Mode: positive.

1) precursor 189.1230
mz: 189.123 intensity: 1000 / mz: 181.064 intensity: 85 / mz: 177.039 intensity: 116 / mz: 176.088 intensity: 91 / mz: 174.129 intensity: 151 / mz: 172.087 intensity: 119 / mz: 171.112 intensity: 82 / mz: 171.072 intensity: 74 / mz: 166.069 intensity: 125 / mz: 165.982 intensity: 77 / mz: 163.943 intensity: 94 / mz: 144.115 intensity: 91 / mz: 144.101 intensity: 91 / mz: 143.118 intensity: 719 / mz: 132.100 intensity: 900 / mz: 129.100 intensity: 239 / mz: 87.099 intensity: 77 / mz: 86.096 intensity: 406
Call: Composition C8H17N2O3+; not identified further. This scan alone may not settle the call. Observed at 1.0 min.

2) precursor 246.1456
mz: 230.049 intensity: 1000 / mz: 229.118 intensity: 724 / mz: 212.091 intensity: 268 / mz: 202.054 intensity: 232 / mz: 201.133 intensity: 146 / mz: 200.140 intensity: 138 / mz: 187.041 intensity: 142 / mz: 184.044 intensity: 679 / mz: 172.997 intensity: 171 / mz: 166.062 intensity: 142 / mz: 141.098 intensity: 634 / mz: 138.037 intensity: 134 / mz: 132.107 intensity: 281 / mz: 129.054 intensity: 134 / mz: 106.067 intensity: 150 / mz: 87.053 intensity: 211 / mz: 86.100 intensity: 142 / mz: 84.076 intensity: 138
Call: Ion formula probably C10H20N3O4+. This scan alone may not settle the call. Observed at 0.9 min.

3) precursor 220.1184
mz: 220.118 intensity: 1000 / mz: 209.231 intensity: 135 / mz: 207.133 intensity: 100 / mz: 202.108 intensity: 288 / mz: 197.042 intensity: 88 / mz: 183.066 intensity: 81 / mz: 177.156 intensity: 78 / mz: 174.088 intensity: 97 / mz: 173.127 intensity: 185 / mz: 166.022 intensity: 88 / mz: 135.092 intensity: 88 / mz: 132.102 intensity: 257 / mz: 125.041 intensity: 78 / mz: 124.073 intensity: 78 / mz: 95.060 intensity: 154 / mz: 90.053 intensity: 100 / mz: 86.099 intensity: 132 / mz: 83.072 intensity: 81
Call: [M+H]+ of C9H17NO5; best candidate, uncertain: pantothenic acid, CC(C)(CO)C(O)C(=O)NCCC(=O)O. Observed at 1.0 min.

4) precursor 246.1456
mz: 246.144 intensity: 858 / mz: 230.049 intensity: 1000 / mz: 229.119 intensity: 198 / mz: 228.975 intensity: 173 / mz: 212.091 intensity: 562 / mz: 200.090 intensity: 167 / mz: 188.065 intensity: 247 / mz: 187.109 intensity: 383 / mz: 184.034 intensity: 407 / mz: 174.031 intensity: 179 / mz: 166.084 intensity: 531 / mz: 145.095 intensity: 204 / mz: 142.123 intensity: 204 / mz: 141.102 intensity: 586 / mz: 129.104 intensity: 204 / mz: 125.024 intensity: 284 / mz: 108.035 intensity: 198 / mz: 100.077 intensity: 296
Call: Ion formula probably C10H20N3O4+. This scan alone may not settle the call. Observed at 0.9 min.

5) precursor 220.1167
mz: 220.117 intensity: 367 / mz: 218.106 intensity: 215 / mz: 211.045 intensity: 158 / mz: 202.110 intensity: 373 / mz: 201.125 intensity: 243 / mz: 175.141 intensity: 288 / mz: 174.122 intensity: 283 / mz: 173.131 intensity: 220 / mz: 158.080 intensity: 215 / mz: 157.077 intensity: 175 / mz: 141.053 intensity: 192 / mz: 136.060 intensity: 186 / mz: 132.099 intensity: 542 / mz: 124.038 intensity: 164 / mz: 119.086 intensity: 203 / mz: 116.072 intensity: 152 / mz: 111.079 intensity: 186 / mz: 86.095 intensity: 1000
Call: Composition C9H18NO5+; not identified further. This scan alone may not settle the call. Observed at 0.9 min.

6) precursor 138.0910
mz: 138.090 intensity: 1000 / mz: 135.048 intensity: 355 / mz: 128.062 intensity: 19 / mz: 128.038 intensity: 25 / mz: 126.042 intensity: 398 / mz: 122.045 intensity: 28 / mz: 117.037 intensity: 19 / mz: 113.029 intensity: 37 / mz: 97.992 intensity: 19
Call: Ion formula probably C8H12NO+. This scan alone may not settle the call. Observed at 1.0 min.

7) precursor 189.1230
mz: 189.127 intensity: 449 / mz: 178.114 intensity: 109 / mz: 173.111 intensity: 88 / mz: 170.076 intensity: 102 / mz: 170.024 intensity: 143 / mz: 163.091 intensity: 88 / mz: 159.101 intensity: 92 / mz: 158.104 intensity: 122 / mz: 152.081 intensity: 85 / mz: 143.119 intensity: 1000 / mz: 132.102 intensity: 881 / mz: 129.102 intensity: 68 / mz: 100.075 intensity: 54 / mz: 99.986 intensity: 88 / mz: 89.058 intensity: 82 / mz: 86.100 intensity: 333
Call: Composition C8H17N2O3+; not identified further. This scan alone may not settle the call. Observed at 1.0 min.

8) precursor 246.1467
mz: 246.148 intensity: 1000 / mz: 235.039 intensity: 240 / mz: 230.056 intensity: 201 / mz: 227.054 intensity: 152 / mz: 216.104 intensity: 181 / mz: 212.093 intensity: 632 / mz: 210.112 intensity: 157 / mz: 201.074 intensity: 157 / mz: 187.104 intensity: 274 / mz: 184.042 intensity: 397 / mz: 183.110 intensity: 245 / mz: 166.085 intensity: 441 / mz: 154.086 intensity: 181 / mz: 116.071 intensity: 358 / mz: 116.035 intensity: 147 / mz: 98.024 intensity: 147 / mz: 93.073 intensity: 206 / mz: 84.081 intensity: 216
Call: Low-mass fragments fit 154.086 C8H12NO2+, 116.071 C5H10NO2+, 98.024 C4H4NO2+, 84.081 C5H10N+. Possible markers: 84.081 (lysine or pipecolate immonium). Observed at 1.0 min.

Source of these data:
Organism or sample type: Homo sapiens
Instrument: maXis impact HD
Preparation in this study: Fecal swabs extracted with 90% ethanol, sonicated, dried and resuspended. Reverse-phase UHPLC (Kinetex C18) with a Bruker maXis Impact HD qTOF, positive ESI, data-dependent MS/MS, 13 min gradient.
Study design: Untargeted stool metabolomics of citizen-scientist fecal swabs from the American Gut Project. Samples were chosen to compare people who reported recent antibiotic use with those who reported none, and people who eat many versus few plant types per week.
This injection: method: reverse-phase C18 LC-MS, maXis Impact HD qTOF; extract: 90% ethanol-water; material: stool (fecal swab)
Project: American Gut Phase 1 - Metabolomics
Keywords: human, stool, fecal, metabolome
Repository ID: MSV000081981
